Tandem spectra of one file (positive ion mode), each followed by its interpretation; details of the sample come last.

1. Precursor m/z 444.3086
83.086;0.15 C6H11+ | 89.060;0.07 C4H9O2+ | 91.054;0.04 | 93.070;0.11 C7H9+ | 98.984;0.09 H4O4P+ | 101.096;0.22 C6H13O+ | 121.065;0.05 C8H9O+ | 133.086;0.04 | 143.010;0.12 C2H8O5P+ | 165.091;0.04 C10H13O2+ | 199.073;1.00 C6H16O5P+ | 299.162;0.85 C12H28O6P+ | 315.181;0.09 | 399.251;0.52 C18H40O7P+ loss of C2H7N
Annotation: Ion C20H47NO7P+, likely [M+NH4]+ of C20H43O7P; structure open. (p = 0.82). tR 631 s.
Possible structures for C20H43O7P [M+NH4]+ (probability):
  CCCCCCOCCOP(=O)(OCCOCCCC)OCCOCCCC (in silico) 10%
  none of these 90%

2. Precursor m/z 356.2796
83.086;0.04 C6H11+ | 89.060;0.23 | 93.070;0.06 C7H9+ | 95.049;0.04 | 109.101;0.04 C8H13+ | 121.065;0.45 C8H9O+ | 133.086;0.13 | 139.075;0.05 C8H11O2+ | 147.081;0.04 | 165.091;0.40 C10H13O2+ | 227.105;0.07 | 227.128;0.86 C12H19O4+ | 233.191;0.05 | 320.256;1.00
Annotation: Ion C20H38NO4+, likely [M+NH4]+ of C20H34O4; structure open. (p = 0.95). tR 631 s.
Possible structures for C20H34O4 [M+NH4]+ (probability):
  CC(C)(C)CC(C)(C)c1ccc(OCCOCCOCCO)cc1 49%
  none of these 51%

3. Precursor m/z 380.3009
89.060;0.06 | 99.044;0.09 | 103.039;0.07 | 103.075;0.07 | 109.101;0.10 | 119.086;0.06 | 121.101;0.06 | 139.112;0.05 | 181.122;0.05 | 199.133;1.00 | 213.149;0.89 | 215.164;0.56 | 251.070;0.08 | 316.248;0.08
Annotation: Ion C19H42NO6+, likely [M+NH4]+ of C19H38O6; structure open. Much of the strong signal is not assigned to this ion. tR 631 s.

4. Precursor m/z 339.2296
82.989;0.12 H4O3P+ | 83.086;0.07 C6H11+ | 89.060;0.66 C4H9O2+ | 95.049;0.35 C6H7O+ | 101.096;0.18 C6H13O+ | 109.102;0.07 C8H13+ | 113.060;0.24 C6H9O2+ | 121.101;0.10 C9H13+ | 135.020;0.07 C4H8O3P+ | 145.122;0.27 C8H17O2+ | 153.031;0.14 C4H10O4P+ | 163.133;0.15 | 171.042;0.13 C4H12O5P+ | 227.105;1.00 C8H20O5P+
Annotation: Ion formula probably C16H36O5P+. A better scan would help confirm this. (p = 0.86). tR 632 s.

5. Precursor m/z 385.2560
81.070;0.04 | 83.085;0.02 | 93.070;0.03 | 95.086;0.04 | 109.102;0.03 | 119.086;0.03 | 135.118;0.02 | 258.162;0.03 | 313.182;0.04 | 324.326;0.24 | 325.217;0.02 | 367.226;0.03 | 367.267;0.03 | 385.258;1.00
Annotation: Ion formula probably C19H38NaO6+. Another ion of the same compound would help confirm this. tR 632 s.

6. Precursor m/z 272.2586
81.070;0.11 C6H9+ | 90.055;0.11 C3H8NO2+ | 91.054;1.00 C7H7+ | 95.086;0.13 C7H11+ | 100.112;0.10 C6H14N+ | 109.101;0.09 C8H13+ | 181.102;0.09 | 212.152;0.08 | 227.176;0.17 | 240.232;0.20 C15H30NO+ loss of CH4O | 254.162;0.11 | 254.248;0.22 C16H32NO+ loss of H2O | 255.232;0.20 C16H31O2+ loss of NH3 | 272.259;0.47 C16H34NO2+ (precursor)
Annotation: Tentatively the lipid NAE 14:0 (C16H33NO2, [M+H]+). (p = 0.57). tR 633 s.

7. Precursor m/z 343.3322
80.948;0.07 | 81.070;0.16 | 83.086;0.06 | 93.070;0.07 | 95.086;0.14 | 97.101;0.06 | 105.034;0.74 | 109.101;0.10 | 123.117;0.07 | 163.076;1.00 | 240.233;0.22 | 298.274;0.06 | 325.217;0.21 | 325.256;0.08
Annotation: Ranked ion formulas (unconfirmed): C20H43N2O2+, score 0.52. Top candidate: [M+H]+ of C20H42N2O2. Assuming C20H43N2O2+: fragments: 298.274 C18H36NO2+, 240.233 C15H30NO+, 123.117 C9H15+, 109.101 C8H13+, 97.101 C7H13+, 95.086 C7H11+, 93.070 C7H9+, 83.086 C6H11+, 81.070 C6H9+. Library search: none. tR 634 s.

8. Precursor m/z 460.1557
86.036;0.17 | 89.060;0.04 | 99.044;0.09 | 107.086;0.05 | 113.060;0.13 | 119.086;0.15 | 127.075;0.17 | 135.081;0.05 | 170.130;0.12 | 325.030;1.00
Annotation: Small ions: 127.075 C7H11O2+, 119.086 C9H11+, 113.060 C6H9O2+, 99.044 C5H7O2+. Formula: undetermined. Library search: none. tR 634 s.

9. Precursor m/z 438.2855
91.054;0.09 C7H7+ | 93.070;0.77 C7H9+ | 95.086;0.09 C7H11+ | 105.033;0.15 C7H5O+ | 105.070;0.08 C8H9+ | 107.086;0.10 C8H11+ | 109.101;0.08 C8H13+ | 133.101;1.00 C10H13+ | 147.080;0.08 C10H11O+ | 151.112;0.54 C10H15O+ | 163.076;0.56 C10H11O2+ | 199.133;0.17 C11H19O3+ | 210.186;0.08 C13H24NO+ | 403.327;0.14
Annotation: Ion C24H40NO6+, likely [M+NH4]+ of C24H36O6; structure open. (p = 0.84). tR 635 s.

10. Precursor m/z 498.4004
85.101;0.15 C6H13+ | 87.044;0.10 C4H7O2+ | 89.060;1.00 C4H9O2+ | 105.034;0.14 C7H5O+ | 107.086;0.06 C8H11+ | 117.091;0.10 C6H13O2+ | 131.070;0.18 C6H11O3+ | 131.107;0.11 C7H15O2+ | 133.086;0.42 C6H13O3+ | 163.075;0.41 C10H11O2+ | 177.112;0.13 C8H17O4+ | 195.122;0.06 C8H19O5+ | 229.217;0.14 C14H29O2+ | 327.201;0.21 C14H31O8+
Annotation: Tentatively CCCCCCCCCCCOCCOCCOCCOCCOCCOCCOCCO or a related isomer (C25H52O8, [M+NH4]+). (p = 0.51). tR 637 s.

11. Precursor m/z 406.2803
81.070;0.18 C6H9+ | 93.070;0.16 C7H9+ | 95.085;0.27 C7H11+ | 109.101;0.25 C8H13+ | 129.018;0.58 C5H5O4+ | 133.101;0.20 C10H13+ | 137.096;0.26 C9H13O+ | 185.081;0.40 C9H13O4+ | 185.118;0.28 C10H17O3+ | 199.133;0.45 C11H19O3+ | 213.149;1.00 C12H21O3+ | 251.006;0.30 | 371.259;0.16 | 389.111;0.27
Annotation: Ion C20H40NO7+, likely [M+NH4]+ of C20H36O7; structure open. A better scan would help confirm this. (p = 0.81). tR 638 s.

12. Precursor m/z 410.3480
83.086;0.06 C6H11+ | 85.101;0.46 C6H13+ | 87.044;0.07 C4H7O2+ | 89.060;1.00 | 99.117;0.06 C7H15+ | 131.107;0.13 C7H15O2+ | 133.086;0.20 | 141.164;0.06 C10H21+ | 185.190;0.05 C12H25O+ | 229.216;0.18 | 239.149;0.13 C10H23O6+ | 273.243;0.08 | 287.258;0.07 | 393.322;0.23 C21H45O6+ loss of NH3
Annotation: Tentatively 2-[2-[2-[2-(2-undecoxyethoxy)ethoxy]ethoxy]ethoxy]ethanol, CCCCCCCCCCCOCCOCCOCCOCCOCCO or a related isomer (C21H44O6, [M+NH4]+). (p = 0.51). tR 639 s.

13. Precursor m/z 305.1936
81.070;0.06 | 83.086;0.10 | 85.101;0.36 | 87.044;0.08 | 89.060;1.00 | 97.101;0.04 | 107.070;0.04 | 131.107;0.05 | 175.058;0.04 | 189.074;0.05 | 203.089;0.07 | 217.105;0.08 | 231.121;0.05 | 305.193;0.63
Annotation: Small ions: 89.060 C4H9O2+, 87.044 C4H7O2+, 85.101 C6H13+, 83.086 C6H11+, 81.070 C6H9+. Often a marker: 89.060 (polyethylene glycol unit); isomers are possible. Formula: undetermined. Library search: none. tR 640 s.

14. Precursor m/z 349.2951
81.070;0.04 C6H9+ | 83.086;0.08 C6H11+ | 85.101;0.47 C6H13+ | 87.044;0.08 C4H7O2+ | 87.081;0.04 C5H11O+ | 89.060;1.00 | 95.086;0.06 C7H11+ | 103.076;0.06 C5H11O2+ | 107.071;0.04 C4H11O3+ | 123.117;0.05 C9H15+ | 131.107;0.09 C7H15O2+ | 133.086;0.07 | 229.217;0.06 C14H29O2+ | 331.263;0.05
Annotation: Ion C19H41O5+, likely [M+H]+ of C19H40O5; structure open. Class: Organooxygen compounds. (p = 0.95). tR 640 s.
Possible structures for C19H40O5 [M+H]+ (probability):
  CCCCCCCCCCOCCOCCOCCOCC(C)O (in silico) 8%
  CCCCCCCCCCOCC(C)OCCOCCOCCO (in silico) 3%
  CCCCCCCCCCOCCOCCOCCOCCCO (in silico) 3%
  none of these 86%

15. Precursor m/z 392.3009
81.070;0.08 C6H9+ | 95.085;0.21 C7H11+ | 103.076;0.13 C5H11O2+ | 109.101;0.12 C8H13+ | 111.117;0.09 C8H15+ | 149.024;0.23 | 150.027;0.13 | 171.102;0.30 C9H15O3+ | 185.117;0.61 C10H17O3+ | 199.133;1.00 C11H19O3+ | 275.187;0.07 | 299.223;0.12 C17H31O4+ loss of C3H11NO2 | 329.249;0.07 | 351.195;0.07
Annotation: Ion C20H42NO6+, likely [M+NH4]+ of C20H38O6; structure open. (p = 0.82). tR 642 s.

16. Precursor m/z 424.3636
81.070;0.04 C6H9+ | 85.101;0.40 C6H13+ | 89.060;1.00 | 95.085;0.04 C7H11+ | 97.101;0.07 C7H13+ | 99.117;0.05 C7H15+ | 111.117;0.05 C8H15+ | 115.075;0.04 C6H11O2+ | 133.086;0.72 | 151.096;0.05 C6H15O4+ | 177.112;0.14 | 195.122;0.04 | 239.149;0.54 C10H23O6+ | 407.337;0.41 C22H47O6+ loss of NH3
Annotation: [M+NH4]+ of C22H46O6; probably Laureth-5, CCCCCCCCCCCCOCCOCCOCCOCCOCCO or a near isomer. (p = 0.81). tR 642 s.
Possible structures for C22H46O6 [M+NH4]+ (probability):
  Laureth-5, CCCCCCCCCCCCOCCOCCOCCOCCOCCO 81%
  none of these 19%

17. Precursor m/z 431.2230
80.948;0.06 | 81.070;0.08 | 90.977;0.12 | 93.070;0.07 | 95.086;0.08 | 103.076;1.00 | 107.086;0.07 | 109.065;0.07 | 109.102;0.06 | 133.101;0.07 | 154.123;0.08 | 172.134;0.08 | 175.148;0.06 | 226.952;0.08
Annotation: Small ions: 172.134 C9H18NO2+, 154.123 C9H16NO+, 133.101 C10H13+, 109.102 C8H13+, 109.065 C7H9O+, 107.086 C8H11+, 103.076 C5H11O2+, 95.086 C7H11+, 93.070 C7H9+, 81.070 C6H9+. Formula: undetermined. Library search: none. tR 643 s.

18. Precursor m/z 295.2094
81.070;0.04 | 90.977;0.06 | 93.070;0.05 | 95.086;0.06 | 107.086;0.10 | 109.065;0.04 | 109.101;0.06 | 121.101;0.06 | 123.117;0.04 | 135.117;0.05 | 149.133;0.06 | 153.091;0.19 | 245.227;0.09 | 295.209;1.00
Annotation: Small ions: 149.133 C11H17+, 135.117 C10H15+, 123.117 C9H15+, 121.101 C9H13+, 109.101 C8H13+, 109.065 C7H9O+, 107.086 C8H11+, 95.086 C7H11+, 93.070 C7H9+, 81.070 C6H9+. Formula: undetermined. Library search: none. tR 643 s.

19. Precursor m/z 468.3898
83.086;0.05 C6H11+ | 85.101;0.29 C6H13+ | 89.060;1.00 | 93.070;0.05 C7H9+ | 97.101;0.07 C7H13+ | 99.117;0.05 C7H15+ | 111.117;0.05 C8H15+ | 117.091;0.04 C6H13O2+ | 133.086;0.70 | 177.112;0.19 | 181.122;0.04 | 195.122;0.05 C8H19O5+ | 283.175;0.28 C12H27O7+ | 451.363;0.40 C24H51O7+ loss of NH3
Annotation: Ion C24H54NO7+, likely [M+NH4]+ of C24H50O7; structure open. (p = 0.80). tR 644 s.
Possible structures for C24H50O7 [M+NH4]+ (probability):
  Hexaethylene glycol monododecyl ether, CCCCCCCCCCCCOCCOCCOCCOCCOCCOCCO 38%
  CCCCCCCCCCC(C)OCCOCCOCCOCCOCCOCCO (in silico) 5%
  none of these 57%

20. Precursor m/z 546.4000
85.101;0.21 C6H13+ | 87.044;0.10 C4H7O2+ | 89.060;1.00 | 121.065;0.41 C8H9O+ | 133.086;0.68 | 147.081;0.12 C10H11O+ | 165.091;0.27 C10H13O2+ | 177.112;0.15 | 209.118;0.11 C12H17O3+ | 247.206;0.26 C17H27O+ | 291.232;0.35 C19H31O2+ | 335.259;0.07 | 403.233;0.18 C20H35O8+ | 529.375;0.20 C29H53O8+ loss of NH3
Annotation: Tentatively CCCCCCCCCc1ccc(OCCOCCOCCOCCOCCOCCOCCO)cc1 or a related isomer (C29H52O8, [M+NH4]+). Class: Benzene and substituted derivatives. (p = 0.52). tR 645 s.
Possible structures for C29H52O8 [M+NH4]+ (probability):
  CCCCCCCCCc1ccc(OCCOCCOCCOCCOCCOCCOCCO)cc1 22%
  CCCCCCC(C)(C)c1ccc(OCCOCCOCCOCCOCCOCCOCCO)cc1 18%
  none of these 60%

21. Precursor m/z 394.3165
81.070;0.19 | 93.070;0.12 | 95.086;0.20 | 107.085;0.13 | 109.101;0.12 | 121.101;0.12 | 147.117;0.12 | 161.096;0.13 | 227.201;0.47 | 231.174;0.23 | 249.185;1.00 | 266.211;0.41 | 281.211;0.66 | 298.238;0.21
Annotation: Ion formula C20H44NO6+; adduct and structure open. A better scan would help confirm this. tR 645 s.

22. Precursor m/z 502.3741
85.101;0.20 C6H13+ | 87.044;0.08 C4H7O2+ | 89.060;1.00 | 121.065;0.56 C8H9O+ | 133.086;0.69 | 147.081;0.14 C10H11O+ | 149.096;0.12 C10H13O+ | 165.091;0.48 C10H13O2+ | 177.112;0.16 | 209.117;0.15 C12H17O3+ | 247.206;0.27 C17H27O+ | 291.232;0.40 | 359.207;0.54 C18H31O7+ | 485.348;0.31 C27H49O7+ loss of NH3
Annotation: Tentatively CCCCCCCCCc1ccc(OCCOCCOCCOCCOCCOCCO)cc1 or a related isomer (C27H48O7, [M+NH4]+). Class: Benzene and substituted derivatives. (p = 0.51). tR 646 s.
Possible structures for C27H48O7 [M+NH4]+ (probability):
  CCCCCCC(C)(C)c1ccc(OCCOCCOCCOCCOCCOCCO)cc1 21%
  CCCCCCCCCc1ccc(OCCOCCOCCOCCOCCOCCO)cc1 14%
  none of these 65%

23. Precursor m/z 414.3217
85.101;0.17 C6H13+ | 89.060;0.41 | 93.070;0.07 C7H9+ | 121.065;0.61 C8H9O+ | 133.086;0.22 | 147.081;0.06 C10H11O+ | 165.091;0.41 C10H13O2+ | 177.112;0.06 | 183.102;0.04 C10H15O3+ | 209.117;0.11 C12H17O3+ | 247.206;0.06 | 271.154;1.00 C14H23O5+ | 291.232;0.06 | 397.295;0.10 C23H41O5+ loss of NH3
Annotation: Ion C23H44NO5+, likely [M+NH4]+ of C23H40O5; structure open. (p = 1.00). tR 648 s.
Possible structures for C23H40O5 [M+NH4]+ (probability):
  CCCCCCC(C)(C)c1ccc(OCCOCCOCCOCCO)cc1 30%
  none of these 70%

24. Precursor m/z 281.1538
81.070;0.46 C6H9+ | 93.070;0.52 C7H9+ | 95.086;0.45 C7H11+ | 105.070;0.39 C8H9+ | 107.086;0.45 C8H11+ | 119.086;0.43 C9H11+ | 133.101;0.44 C10H13+ | 147.081;0.33 C10H11O+ | 153.091;0.53 C9H13O2+ | 161.096;0.38 C11H13O+ | 189.164;0.67 | 231.175;0.41 | 249.185;1.00 | 281.155;0.39 C19H21O2+ (precursor)
Annotation: Ion formula C19H21O2+; adduct and structure open. (p = 0.97). tR 648 s.

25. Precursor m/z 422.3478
81.070;0.45 C6H9+ | 89.060;0.81 | 93.070;0.42 C7H9+ | 95.085;0.52 C7H11+ | 109.101;0.41 C8H13+ | 121.101;0.38 C9H13+ | 139.112;0.42 C9H15O+ | 155.107;0.34 C9H15O2+ | 173.117;0.36 C9H17O3+ | 245.048;1.00 | 249.185;0.60 | 281.211;0.61 | 381.171;0.62 | 390.297;0.63
Annotation: Ion formula C22H48NO6+; adduct and structure open. A better scan would help confirm this. (p = 0.96). tR 649 s.

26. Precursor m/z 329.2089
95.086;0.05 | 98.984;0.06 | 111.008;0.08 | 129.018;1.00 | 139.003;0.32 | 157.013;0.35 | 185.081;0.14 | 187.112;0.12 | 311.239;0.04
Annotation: Ion formula C19H30NaO3+; adduct and structure open. Another ion of the same compound would help confirm this. Much of the strong signal is not assigned to this ion. tR 651 s.

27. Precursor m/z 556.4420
87.044;0.04 | 89.060;1.00 C4H9O2+ | 133.086;0.74 C6H13O3+ | 177.112;0.20 C8H17O4+ | 221.138;0.03 | 283.175;0.04 C12H27O7+ | 327.201;0.04 | 371.228;0.32 C16H35O9+
Annotation: [M+NH4]+ of C28H58O9; probably Octaethylene glycol monododecyl ether, CCCCCCCCCCCCOCCOCCOCCOCCOCCOCCOCCOCCO or a near isomer. Class: Organooxygen compounds. (p = 0.75). tR 652 s.
Possible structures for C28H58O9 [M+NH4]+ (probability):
  Octaethylene glycol monododecyl ether, CCCCCCCCCCCCOCCOCCOCCOCCOCCOCCOCCOCCO 75%
  none of these 25%

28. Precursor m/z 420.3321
103.075;0.13 C5H11O2+ | 109.101;0.12 C8H13+ | 111.117;0.57 C8H15+ | 127.112;0.07 C8H15O+ | 129.127;0.03 | 155.107;0.04 | 172.133;0.06 C9H18NO2+ | 173.117;0.05 C9H17O3+ | 183.138;0.18 C11H19O2+ | 199.133;1.00 C11H19O3+ | 199.169;0.29 C12H23O2+ | 259.191;0.06 C14H27O4+ | 327.253;0.14 C19H35O4+ loss of C3H11NO2
Annotation: Tentatively Bis(2-butoxyethyl) decanedioate, CCCCOCCOC(=O)CCCCCCCCC(=O)OCCOCCCC or a related isomer (C22H42O6, [M+NH4]+). (p = 0.54). tR 652 s.

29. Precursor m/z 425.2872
85.101;0.08 C6H13+ | 89.060;0.89 | 90.063;0.19 | 133.086;0.57 | 134.089;0.20 | 151.097;0.07 C6H15O4+ | 177.113;0.07 | 239.147;0.38 | 240.153;0.34 | 281.136;0.05 C13H22NaO5+ | 365.194;0.25 | 393.263;0.08 | 408.340;0.03 | 425.288;1.00 C22H42NaO6+ (precursor)
Annotation: Ion C22H42NaO6+, likely [M+Na]+ of C22H42O6; structure open. Another ion of the same compound would help confirm this. (p = 0.77). tR 653 s.

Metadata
Source given for the study: environmental samples
Instrument: Q Exactive
Study design: Environmental dissolved organic matter (DOM) samples were collected from coral reefs in Mo'orea, Polynesia in 2021, apparently in a diel sampling design.
Material: reef water dissolved organic matter
Setting: coral reef
Data set: Moorea2021 Diel PearlJam Recharge
